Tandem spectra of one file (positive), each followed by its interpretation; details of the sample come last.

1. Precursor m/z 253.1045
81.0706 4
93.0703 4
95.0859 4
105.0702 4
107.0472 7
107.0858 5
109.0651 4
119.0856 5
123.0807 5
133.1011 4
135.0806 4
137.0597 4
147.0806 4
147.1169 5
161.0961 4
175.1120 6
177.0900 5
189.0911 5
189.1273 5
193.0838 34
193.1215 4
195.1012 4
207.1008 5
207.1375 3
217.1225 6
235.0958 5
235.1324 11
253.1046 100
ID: Likely formula C11H18O5 ([M+Na]+, ion C11H18NaO5+). Retention time: 4.9 min.
Fragment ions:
  253.1046 = precursor
  195.1012 = C11H15O3+ (H3NaO2 lost)
  193.0838 = C9H14NaO3+ (C2H4O2 lost)
  161.0961 = C11H13O+ (H5NaO4 lost)
  147.0806 = C10H11O+
  137.0597 = C8H9O2+
  119.0856 = C9H11+
  109.0651 = C7H9O+
  107.0858 = C8H11+
  107.0472 = C5H8NaO+
  105.0702 = C8H9+
  95.0859 = C7H11+
  93.0703 = C7H9+
  81.0706 = C6H9+

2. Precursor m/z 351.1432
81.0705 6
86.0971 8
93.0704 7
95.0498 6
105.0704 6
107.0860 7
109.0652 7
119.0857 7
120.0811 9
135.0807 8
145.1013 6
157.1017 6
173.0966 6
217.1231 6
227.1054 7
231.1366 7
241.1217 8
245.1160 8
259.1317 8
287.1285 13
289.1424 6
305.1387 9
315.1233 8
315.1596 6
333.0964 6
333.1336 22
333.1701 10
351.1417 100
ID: Mass differences fit H2O to 333.1336, 2 H2O to 315.1233, CH2O2 to 305.1387, CH2O2 + H2O to 287.1285. Low-mass fragments fit 157.1017 C12H13+, 120.0811 C8H10N+, 119.0857 C9H11+, 109.0652 C7H9O+, 107.0860 C8H11+, 105.0704 C8H9+, 95.0498 C6H7O+, 93.0704 C7H9+. Retention time: 4.7 min.

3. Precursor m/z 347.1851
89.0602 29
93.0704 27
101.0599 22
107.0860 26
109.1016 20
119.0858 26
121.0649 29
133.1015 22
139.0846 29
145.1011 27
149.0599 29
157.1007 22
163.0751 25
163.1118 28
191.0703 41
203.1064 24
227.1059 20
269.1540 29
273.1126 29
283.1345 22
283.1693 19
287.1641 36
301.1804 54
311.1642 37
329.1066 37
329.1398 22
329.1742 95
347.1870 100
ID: The ion is C20H27O5+. Retention time: 4.7 min.
Fragment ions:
  347.1870 = precursor
  311.1642 = C20H23O3+ (2 H2O lost)
  301.1804 = C19H25O3+ (CH2O2 lost)
  287.1641 = C18H23O3+ (C2H4O2 lost)
  283.1693 = C19H23O2+ (CH2O2 + H2O lost)
  273.1126 = C16H17O4+ (C4H10O lost)
  269.1540 = C18H21O2+ (C2H6O3 lost)
  203.1064 = C13H15O2+
  191.0703 = C11H11O3+
  163.1118 = C11H15O+
  163.0751 = C10H11O2+
  157.1007 = C12H13+
  149.0599 = C9H9O2+
  121.0649 = C8H9O+
  119.0858 = C9H11+
  109.1016 = C8H13+
  107.0860 = C8H11+
  101.0599 = C5H9O2+
  93.0704 = C7H9+

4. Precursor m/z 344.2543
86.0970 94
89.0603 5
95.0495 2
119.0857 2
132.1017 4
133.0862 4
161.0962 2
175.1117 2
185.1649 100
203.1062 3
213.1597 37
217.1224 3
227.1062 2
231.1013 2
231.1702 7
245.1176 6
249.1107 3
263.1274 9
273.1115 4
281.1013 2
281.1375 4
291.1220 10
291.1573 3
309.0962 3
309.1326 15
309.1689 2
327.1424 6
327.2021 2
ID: Tentatively Val-Leu-Ile, CCC(C)C(NC(=O)C(CC(C)C)NC(=O)C(N)C(C)C)C(=O)O or a related isomer (C17H33N3O4, [M+H]+). Class: Polypeptides. Retention time: 4.6 min.
Fragment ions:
  231.1702 = C11H23N2O3+
  213.1597 = C11H21N2O2+
  185.1649 = C10H21N2O+
  86.0970 = C5H12N+

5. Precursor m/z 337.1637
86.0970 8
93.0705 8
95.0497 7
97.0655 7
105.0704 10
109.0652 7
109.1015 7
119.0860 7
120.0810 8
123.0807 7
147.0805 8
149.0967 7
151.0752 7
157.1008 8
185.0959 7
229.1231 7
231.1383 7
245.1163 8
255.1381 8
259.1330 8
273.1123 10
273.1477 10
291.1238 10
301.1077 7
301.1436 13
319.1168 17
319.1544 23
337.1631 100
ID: Mass differences fit H2O to 319.1544, 2 H2O to 301.1436, CH2O2 + H2O to 273.1477, C6H12O6 to 157.1008. Low-mass fragments fit 149.0967 C10H13O+, 120.0810 C8H10N+, 119.0860 C9H11+, 109.1015 C8H13+, 109.0652 C7H9O+, 105.0704 C8H9+, 95.0497 C6H7O+, 93.0705 C7H9+, 86.0970 C5H12N+. Retention time: 4.8 min.

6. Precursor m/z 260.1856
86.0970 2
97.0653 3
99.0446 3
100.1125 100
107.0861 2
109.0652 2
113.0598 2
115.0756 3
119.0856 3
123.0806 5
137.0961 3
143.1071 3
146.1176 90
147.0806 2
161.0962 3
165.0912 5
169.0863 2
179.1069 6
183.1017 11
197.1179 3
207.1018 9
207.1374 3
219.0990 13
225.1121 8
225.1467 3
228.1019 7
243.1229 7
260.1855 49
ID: Best ion formula, uncertain: C13H26NO4+. Retention time: 4.7 min.
Fragment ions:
  260.1855 = precursor
  183.1017 = C10H15O3+ (C3H11NO lost)
  179.1069 = C11H15O2+ (C2H11NO2 lost)
  165.0912 = C10H13O2+ (C3H13NO2 lost)
  146.1176 = C7H16NO2+
  100.1125 = C6H14N+

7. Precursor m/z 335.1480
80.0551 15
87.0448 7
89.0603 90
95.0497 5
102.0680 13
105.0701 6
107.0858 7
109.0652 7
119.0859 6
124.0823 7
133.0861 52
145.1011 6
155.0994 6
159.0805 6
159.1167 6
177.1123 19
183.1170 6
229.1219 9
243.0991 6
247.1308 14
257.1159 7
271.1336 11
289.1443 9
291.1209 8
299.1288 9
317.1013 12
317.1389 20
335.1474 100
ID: Candidate ion formulas, none certain: C18H23O6+ (score 0.87, explains 66%). Top candidate: [M+H]+ of C18H22O6. Under C18H23O6+: assigned ions: 317.1389 C18H21O5+, 299.1288 C18H19O4+, 289.1443 C17H21O4+, 271.1336 C17H19O3+, 229.1219 C15H17O2+, 183.1170 C14H15+, 177.1123 C8H17O4+, 159.1167 C12H15+, 159.0805 C11H11O+, 119.0859 C9H11+, 109.0652 C7H9O+, 107.0858 C8H11+, 105.0701 C8H9+, 95.0497 C6H7O+, 89.0603 C4H9O2+, 87.0448 C4H7O2+. Mass differences fit H2O to 317.1389, CH2O2 + H2O to 271.1336. Retention time: 4.7 min.

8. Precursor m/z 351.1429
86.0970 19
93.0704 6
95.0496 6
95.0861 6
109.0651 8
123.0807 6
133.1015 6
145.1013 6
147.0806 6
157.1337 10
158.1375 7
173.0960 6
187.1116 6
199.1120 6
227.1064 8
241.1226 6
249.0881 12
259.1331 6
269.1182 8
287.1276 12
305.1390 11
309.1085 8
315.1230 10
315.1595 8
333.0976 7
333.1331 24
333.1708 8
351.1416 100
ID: Mass differences fit H2O to 333.1331, 2 H2O to 315.1230, CH2O2 to 305.1390, CH2O2 + H2O to 287.1276. Low-mass fragments fit 173.0960 C12H13O+, 157.1337 C8H17N2O+, 109.0651 C7H9O+, 95.0861 C7H11+, 95.0496 C6H7O+, 93.0704 C7H9+, 86.0970 C5H12N+. Retention time: 4.5 min.

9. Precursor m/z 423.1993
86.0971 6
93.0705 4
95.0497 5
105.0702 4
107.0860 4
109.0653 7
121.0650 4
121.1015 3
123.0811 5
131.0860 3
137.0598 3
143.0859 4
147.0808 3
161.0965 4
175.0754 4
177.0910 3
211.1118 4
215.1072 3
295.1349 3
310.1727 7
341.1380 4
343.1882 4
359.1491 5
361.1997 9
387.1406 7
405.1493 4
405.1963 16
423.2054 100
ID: Low-mass fragments fit 143.0859 C11H11+, 131.0860 C10H11+, 121.0650 C8H9O+, 109.0653 C7H9O+, 107.0860 C8H11+, 105.0702 C8H9+, 95.0497 C6H7O+, 93.0705 C7H9+. Retention time: 4.8 min.

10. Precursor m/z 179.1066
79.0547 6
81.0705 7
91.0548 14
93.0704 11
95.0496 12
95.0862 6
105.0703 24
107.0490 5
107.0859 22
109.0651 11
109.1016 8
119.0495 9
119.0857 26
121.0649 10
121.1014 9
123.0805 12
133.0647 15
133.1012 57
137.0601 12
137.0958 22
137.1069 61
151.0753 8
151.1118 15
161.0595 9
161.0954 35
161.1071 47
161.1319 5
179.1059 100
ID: The ion is C11H15O2+. Retention time: 4.9 min.
Ranked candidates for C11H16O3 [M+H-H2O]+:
  0.12 Loliolide, CC1(C)CC(O)CC2(C)OC(=O)C=C12
  0.88 not listed
Fragment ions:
  179.1059 = precursor
  161.0954 = C11H13O+ (H2O lost)
  151.1118 = C10H15O+ (CO lost)
  151.0753 = C9H11O2+ (C2H4 lost)
  137.0958 = C9H13O+ (C2H2O lost)
  137.0601 = C8H9O2+ (C3H6 lost)
  133.0647 = C9H9O+ (C2H6O lost)
  121.0649 = C8H9O+ (C3H6O lost)
  119.0857 = C9H11+ (C2H4O2 lost)
  119.0495 = C8H7O+ (C3H8O lost)
  109.1016 = C8H13+ (C3H2O2 lost)
  109.0651 = C7H9O+ (C4H6O lost)
  107.0859 = C8H11+ (C3H4O2 lost)
  107.0490 = C7H7O+ (C4H8O lost)
  105.0703 = C8H9+ (C3H6O2 lost)
  95.0862 = C7H11+ (C4H4O2 lost)
  95.0496 = C6H7O+ (C5H8O lost)
  93.0704 = C7H9+ (C4H6O2 lost)
  91.0548 = C7H7+ (C4H8O2 lost)
  81.0705 = C6H9+ (C5H6O2 lost)
  79.0547 = C6H7+

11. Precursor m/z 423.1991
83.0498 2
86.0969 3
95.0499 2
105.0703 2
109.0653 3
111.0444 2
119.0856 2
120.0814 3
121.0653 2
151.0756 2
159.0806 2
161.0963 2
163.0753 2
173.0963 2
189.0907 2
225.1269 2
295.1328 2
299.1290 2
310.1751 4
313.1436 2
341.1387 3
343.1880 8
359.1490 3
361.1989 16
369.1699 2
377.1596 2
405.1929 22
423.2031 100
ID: Low-mass fragments fit 151.0756 C9H11O2+, 121.0653 C8H9O+, 120.0814 C8H10N+, 119.0856 C9H11+, 111.0444 C6H7O2+, 109.0653 C7H9O+, 105.0703 C8H9+, 86.0969 C5H12N+. Retention time: 4.6 min.

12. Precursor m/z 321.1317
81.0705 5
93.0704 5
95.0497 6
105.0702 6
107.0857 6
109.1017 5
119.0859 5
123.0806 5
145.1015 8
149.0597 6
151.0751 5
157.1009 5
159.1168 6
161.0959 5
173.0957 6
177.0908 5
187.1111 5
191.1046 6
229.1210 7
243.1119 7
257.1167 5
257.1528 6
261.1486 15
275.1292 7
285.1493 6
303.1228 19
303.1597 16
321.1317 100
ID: Mass differences fit H2O to 303.1228, CH2O2 + H2O to 257.1167. Low-mass fragments fit 159.1168 C12H15+, 119.0859 C9H11+, 109.1017 C8H13+, 107.0857 C8H11+, 105.0702 C8H9+, 95.0497 C6H7O+, 93.0704 C7H9+. Retention time: 4.8 min.

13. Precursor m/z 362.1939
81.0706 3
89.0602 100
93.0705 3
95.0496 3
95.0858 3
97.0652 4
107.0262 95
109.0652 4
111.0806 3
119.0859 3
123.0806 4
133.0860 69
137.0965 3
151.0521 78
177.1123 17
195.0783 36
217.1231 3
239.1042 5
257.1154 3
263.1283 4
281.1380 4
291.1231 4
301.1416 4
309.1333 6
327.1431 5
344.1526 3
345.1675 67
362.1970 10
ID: Tentatively OCCOCCOCCOCCOCCOCCOCCCl (C14H29ClO7, [M+NH4]+). Class: Organooxygen compounds. Retention time: 4.7 min.
Ranked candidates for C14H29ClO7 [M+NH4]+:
  0.62 OCCOCCOCCOCCOCCOCCOCCCl
  0.38 not listed
Fragment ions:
  362.1970 = precursor
  345.1675 = C14H30ClO7+ (NH3 lost)
  301.1416 = C12H26ClO6+ (C2H7NO lost)
  195.0783 = C8H16ClO3+
  177.1123 = C8H17O4+
  151.0521 = C6H12ClO2+
  109.0652 = C7H9O+
  107.0262 = C4H8ClO+
  89.0602 = C4H9O2+

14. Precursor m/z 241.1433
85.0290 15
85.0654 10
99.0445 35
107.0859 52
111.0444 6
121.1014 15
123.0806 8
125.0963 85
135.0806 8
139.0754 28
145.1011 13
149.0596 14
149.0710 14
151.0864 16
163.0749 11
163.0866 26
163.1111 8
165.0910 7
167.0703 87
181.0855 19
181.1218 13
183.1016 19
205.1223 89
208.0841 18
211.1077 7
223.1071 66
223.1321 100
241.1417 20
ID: Likely formula C13H20O4 ([M+H]+, ion C13H21O4+). Retention time: 4.6 min.
Fragment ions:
  241.1417 = precursor
  205.1223 = C13H17O2+ (2 H2O lost)
  183.1016 = C10H15O3+ (C3H6O lost)
  181.1218 = C11H17O2+ (C2H4O2 lost)
  181.0855 = C10H13O3+ (C3H8O lost)
  167.0703 = C9H11O3+ (C4H10O lost)
  163.1111 = C11H15O+ (C2H6O3 lost)
  163.0749 = C10H11O2+ (C3H10O2 lost)
  139.0754 = C8H11O2+
  125.0963 = C8H13O+
  111.0444 = C6H7O2+
  107.0859 = C8H11+
  99.0445 = C5H7O2+
  85.0654 = C5H9O+
  85.0290 = C4H5O2+

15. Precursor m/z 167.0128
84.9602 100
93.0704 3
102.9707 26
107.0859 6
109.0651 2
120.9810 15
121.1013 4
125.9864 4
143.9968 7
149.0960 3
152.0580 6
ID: Reads as inorganic or metal-containing ion. Retention time: 4.8 min.

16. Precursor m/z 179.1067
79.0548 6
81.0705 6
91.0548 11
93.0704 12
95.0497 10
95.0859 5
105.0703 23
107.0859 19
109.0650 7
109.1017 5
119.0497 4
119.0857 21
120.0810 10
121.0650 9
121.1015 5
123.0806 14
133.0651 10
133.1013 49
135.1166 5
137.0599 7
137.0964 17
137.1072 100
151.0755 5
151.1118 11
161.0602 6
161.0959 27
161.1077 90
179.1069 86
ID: The ion is C11H15O2+. Retention time: 4.7 min.
Ranked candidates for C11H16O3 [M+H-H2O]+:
  0.12 Loliolide, CC1(C)CC(O)CC2(C)OC(=O)C=C12
  0.88 not listed
Fragment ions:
  179.1069 = precursor
  161.0959 = C11H13O+ (H2O lost)
  151.1118 = C10H15O+ (CO lost)
  151.0755 = C9H11O2+ (C2H4 lost)
  137.0964 = C9H13O+ (C2H2O lost)
  137.0599 = C8H9O2+ (C3H6 lost)
  135.1166 = C10H15+ (CO2 lost)
  133.0651 = C9H9O+ (C2H6O lost)
  121.0650 = C8H9O+ (C3H6O lost)
  119.0857 = C9H11+ (C2H4O2 lost)
  119.0497 = C8H7O+ (C3H8O lost)
  109.1017 = C8H13+ (C3H2O2 lost)
  109.0650 = C7H9O+ (C4H6O lost)
  107.0859 = C8H11+ (C3H4O2 lost)
  105.0703 = C8H9+ (C3H6O2 lost)
  95.0859 = C7H11+ (C4H4O2 lost)
  95.0497 = C6H7O+ (C5H8O lost)
  93.0704 = C7H9+ (C4H6O2 lost)
  91.0548 = C7H7+ (C4H8O2 lost)
  81.0705 = C6H9+ (C5H6O2 lost)
  79.0548 = C6H7+

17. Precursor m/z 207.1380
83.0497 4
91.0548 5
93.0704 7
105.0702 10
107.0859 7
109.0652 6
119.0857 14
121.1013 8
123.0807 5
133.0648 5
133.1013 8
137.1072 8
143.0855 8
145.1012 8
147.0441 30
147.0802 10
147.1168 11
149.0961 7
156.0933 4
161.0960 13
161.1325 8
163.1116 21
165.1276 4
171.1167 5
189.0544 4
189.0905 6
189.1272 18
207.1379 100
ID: The ion is C13H19O2+. Retention time: 4.6 min.
Fragment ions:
  207.1379 = precursor
  189.1272 = C13H17O+ (H2O lost)
  171.1167 = C13H15+ (2 H2O lost)
  165.1276 = C11H17O+ (C2H2O lost)
  163.1116 = C11H15O+ (C2H4O lost)
  161.1325 = C12H17+ (CH2O2 lost)
  161.0960 = C11H13O+ (C2H6O lost)
  156.0933 = C12H12+•
  149.0961 = C10H13O+ (C3H6O lost)
  147.1168 = C11H15+ (C2H4O2 lost)
  147.0802 = C10H11O+ (C3H8O lost)
  143.0855 = C11H11+ (C2H8O2 lost)
  133.0648 = C9H9O+ (C4H10O lost)
  119.0857 = C9H11+ (C4H8O2 lost)
  109.0652 = C7H9O+ (C6H10O lost)
  107.0859 = C8H11+
  105.0702 = C8H9+
  93.0704 = C7H9+
  91.0548 = C7H7+
  83.0497 = C5H7O+

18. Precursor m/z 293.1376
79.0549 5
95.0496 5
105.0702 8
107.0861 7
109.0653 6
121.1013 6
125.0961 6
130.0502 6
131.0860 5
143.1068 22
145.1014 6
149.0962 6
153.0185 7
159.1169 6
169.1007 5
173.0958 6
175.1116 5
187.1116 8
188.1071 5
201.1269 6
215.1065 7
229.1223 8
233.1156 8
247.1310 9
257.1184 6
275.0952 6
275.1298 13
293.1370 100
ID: Mass differences fit CH2O2 + H2O to 229.1223, C6H10O5 to 131.0860. Low-mass fragments fit 159.1169 C12H15+, 149.0962 C10H13O+, 143.1068 C8H15O2+, 131.0860 C10H11+, 130.0502 C5H8NO3+, 125.0961 C8H13O+, 109.0653 C7H9O+, 107.0861 C8H11+, 105.0702 C8H9+, 95.0496 C6H7O+. Retention time: 4.9 min.

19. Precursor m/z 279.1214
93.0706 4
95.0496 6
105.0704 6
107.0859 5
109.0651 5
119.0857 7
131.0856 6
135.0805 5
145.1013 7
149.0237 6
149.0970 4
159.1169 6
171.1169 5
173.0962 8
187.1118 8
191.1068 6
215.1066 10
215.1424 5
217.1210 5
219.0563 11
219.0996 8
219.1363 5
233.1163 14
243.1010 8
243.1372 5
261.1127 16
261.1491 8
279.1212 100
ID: Mass differences fit 2 H2O to 243.1010, CH2O2 to 233.1163, CH2O2 + H2O to 215.1066. Low-mass fragments fit 171.1169 C13H15+, 159.1169 C12H15+, 131.0856 C10H11+, 119.0857 C9H11+, 109.0651 C7H9O+, 107.0859 C8H11+, 105.0704 C8H9+, 95.0496 C6H7O+. Retention time: 4.7 min.

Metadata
Source given for the study: environmental samples
Mass spectrometer: Q Exactive
Extract: PPL solid-phase extraction
Material: seawater dissolved organic matter
Data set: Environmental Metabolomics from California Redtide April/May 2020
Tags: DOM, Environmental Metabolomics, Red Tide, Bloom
